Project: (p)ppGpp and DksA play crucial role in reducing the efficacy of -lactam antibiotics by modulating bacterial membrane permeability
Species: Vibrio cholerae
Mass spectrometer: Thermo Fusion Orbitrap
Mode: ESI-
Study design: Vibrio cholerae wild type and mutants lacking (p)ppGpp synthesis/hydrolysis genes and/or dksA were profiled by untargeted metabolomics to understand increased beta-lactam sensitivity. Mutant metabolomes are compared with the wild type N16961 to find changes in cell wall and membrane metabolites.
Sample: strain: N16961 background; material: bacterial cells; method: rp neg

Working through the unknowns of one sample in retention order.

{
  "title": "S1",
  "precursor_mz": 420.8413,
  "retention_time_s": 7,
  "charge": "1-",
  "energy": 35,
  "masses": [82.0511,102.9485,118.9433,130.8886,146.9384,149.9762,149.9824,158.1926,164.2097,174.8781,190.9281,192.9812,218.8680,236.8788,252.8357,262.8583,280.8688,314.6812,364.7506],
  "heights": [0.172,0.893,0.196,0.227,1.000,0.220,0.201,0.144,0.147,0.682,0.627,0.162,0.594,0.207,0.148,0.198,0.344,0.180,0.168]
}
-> Likely inorganic or metal-containing ion.

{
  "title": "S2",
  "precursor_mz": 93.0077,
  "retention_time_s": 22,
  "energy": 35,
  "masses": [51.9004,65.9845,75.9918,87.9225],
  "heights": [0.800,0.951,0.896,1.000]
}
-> Likely inorganic or metal-containing ion.

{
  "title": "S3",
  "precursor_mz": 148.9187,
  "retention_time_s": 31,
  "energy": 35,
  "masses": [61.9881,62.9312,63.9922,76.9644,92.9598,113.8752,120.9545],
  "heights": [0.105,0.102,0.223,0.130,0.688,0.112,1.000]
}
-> Likely inorganic or metal-containing ion. The spectrum may be mixed.

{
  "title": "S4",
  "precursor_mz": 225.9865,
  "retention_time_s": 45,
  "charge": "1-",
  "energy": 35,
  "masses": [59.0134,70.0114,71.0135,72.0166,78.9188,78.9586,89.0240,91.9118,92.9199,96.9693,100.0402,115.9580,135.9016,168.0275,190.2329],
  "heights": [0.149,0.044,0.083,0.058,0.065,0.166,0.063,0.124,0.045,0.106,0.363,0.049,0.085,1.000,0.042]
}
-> No confident match or formula.

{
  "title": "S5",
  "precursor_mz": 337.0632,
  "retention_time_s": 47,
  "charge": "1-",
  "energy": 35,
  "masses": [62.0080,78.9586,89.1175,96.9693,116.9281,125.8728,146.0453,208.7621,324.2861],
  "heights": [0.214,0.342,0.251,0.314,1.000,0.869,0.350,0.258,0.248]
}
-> Likely inorganic or metal-containing ion.

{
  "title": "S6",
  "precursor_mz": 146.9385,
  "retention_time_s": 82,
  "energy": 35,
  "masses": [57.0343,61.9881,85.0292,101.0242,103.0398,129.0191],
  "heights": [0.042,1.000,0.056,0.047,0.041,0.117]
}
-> Unassigned. The spectrum may be mixed.

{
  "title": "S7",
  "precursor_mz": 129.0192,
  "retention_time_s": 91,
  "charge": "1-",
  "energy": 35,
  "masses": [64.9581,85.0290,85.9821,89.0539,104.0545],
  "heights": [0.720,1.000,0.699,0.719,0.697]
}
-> Precursor loses CO2 to 85.0290. Ion formula probably C5H5O4-. Some main peaks are unassigned, so the spectrum may be mixed.

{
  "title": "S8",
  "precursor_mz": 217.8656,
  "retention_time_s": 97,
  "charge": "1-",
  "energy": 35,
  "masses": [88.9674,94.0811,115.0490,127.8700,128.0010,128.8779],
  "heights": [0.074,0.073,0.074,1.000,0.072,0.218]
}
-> Likely inorganic or metal-containing ion.

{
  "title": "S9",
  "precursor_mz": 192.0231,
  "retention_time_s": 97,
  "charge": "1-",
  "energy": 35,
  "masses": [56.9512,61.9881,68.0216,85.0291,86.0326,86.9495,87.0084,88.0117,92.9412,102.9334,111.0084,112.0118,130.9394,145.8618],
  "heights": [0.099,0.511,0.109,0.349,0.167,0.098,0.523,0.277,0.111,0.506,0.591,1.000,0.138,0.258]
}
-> Ion formula C6H7O7-; adduct and structure open. What was isolated is the M+1 isotope of that ion.

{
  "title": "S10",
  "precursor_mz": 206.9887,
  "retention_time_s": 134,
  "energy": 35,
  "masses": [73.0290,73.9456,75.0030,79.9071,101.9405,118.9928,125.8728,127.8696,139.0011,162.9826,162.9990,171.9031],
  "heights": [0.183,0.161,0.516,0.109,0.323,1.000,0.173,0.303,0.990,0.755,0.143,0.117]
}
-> Ion formula probably C5HF6O2-. The call may need more than this one scan. Some main peaks are unassigned, so the spectrum may be mixed. The spectrum may be mixed.

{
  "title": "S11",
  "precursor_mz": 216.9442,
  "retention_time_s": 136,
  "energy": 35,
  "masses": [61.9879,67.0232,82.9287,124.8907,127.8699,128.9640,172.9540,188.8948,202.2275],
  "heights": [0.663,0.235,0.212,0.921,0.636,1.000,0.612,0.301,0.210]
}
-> Likely inorganic or metal-containing ion.

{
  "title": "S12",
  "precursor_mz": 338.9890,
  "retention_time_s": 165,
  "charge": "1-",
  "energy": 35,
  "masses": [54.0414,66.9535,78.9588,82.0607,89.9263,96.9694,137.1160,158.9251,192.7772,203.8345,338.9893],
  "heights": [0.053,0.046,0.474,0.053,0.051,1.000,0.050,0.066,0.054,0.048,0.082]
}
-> Likely formula C6H14O12P2 ([M-H]-, ion C6H13O12P2-). A better scan would help confirm this.
Chance of each structure for C6H14O12P2 [M-H]-: Fructose 2,6-bisphosphate, O=P(O)(O)OCC1OC(CO)(OP(=O)(O)O)C(O)C1O, p=29%; Fosfructose, O=P(O)(O)OCC1OC(O)(COP(=O)(O)O)C(O)C1O, p=13%; Glucose-1,6-diphosphate, O=P(O)(O)OCC1OC(OP(=O)(O)O)C(O)C(O)C1O, p=10%; something else, p=48%

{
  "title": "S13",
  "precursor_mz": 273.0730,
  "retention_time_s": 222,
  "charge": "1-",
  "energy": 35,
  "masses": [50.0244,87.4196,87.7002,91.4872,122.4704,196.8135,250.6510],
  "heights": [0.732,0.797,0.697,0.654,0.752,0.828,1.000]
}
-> Ion formula C10H13N2O7-; adduct and structure open. A better scan would help confirm this. Some main peaks are unassigned, so the spectrum may be mixed.

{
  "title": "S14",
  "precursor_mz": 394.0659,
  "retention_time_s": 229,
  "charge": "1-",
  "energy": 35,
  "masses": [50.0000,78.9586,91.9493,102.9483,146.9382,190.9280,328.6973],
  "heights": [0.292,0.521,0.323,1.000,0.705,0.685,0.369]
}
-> Likely inorganic or metal-containing ion.

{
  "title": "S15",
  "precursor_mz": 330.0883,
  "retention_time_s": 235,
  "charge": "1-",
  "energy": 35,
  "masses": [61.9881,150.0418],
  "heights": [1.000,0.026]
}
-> Candidate ion formulas, none certain: C19H12N3O3- (score 0.52, explains 66%). The spectrum may be mixed.

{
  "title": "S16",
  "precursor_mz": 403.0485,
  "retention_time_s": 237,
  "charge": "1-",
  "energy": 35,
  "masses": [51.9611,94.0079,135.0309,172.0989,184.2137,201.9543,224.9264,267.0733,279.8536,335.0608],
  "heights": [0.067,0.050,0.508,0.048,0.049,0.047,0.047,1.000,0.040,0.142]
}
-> Candidate ion formulas, none certain: C13H16N4O7PS- (score 0.13, explains 65%).

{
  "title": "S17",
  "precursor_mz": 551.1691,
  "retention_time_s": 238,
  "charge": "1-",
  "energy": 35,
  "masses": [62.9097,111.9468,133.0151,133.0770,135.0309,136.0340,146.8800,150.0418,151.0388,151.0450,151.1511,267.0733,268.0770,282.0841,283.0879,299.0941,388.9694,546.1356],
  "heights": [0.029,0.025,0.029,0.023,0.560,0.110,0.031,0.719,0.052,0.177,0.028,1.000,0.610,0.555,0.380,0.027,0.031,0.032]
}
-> Unknown.

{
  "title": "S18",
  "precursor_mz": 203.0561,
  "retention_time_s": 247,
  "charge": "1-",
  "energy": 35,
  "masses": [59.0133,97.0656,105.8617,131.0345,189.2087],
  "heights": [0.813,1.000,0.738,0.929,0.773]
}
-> Likely formula C8H12O6 ([M-H]-, ion C8H11O6-).

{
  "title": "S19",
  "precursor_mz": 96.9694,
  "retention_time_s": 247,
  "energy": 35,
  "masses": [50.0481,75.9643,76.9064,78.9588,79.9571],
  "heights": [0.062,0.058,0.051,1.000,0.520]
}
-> Likely inorganic or metal-containing ion. The spectrum may be mixed.

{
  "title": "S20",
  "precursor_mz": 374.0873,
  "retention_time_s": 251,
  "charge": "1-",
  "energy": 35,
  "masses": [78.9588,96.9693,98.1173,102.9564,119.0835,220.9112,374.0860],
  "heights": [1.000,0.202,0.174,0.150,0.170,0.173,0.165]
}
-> Ion formula probably C12H17N5O7P-.

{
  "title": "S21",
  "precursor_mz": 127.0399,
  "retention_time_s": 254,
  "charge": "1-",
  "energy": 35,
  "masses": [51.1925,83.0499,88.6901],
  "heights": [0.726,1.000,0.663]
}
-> Precursor loses CO2 to 83.0499. Ion formula probably C6H7O3-. A better scan would help confirm this. Some main peaks are unassigned, so the spectrum may be mixed.

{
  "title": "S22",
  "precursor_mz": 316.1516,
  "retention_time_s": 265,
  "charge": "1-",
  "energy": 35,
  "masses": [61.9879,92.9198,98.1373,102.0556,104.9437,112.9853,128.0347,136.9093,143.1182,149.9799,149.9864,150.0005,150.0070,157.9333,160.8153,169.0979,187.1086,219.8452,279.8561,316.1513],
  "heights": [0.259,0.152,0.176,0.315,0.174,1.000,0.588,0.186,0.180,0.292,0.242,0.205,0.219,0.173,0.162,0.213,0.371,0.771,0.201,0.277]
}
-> Precursor loses C5H7NO3 to 187.1086. Ion formula probably C13H22N3O6-. The call may need more than this one scan. Some main peaks are unassigned, so the spectrum may be mixed.
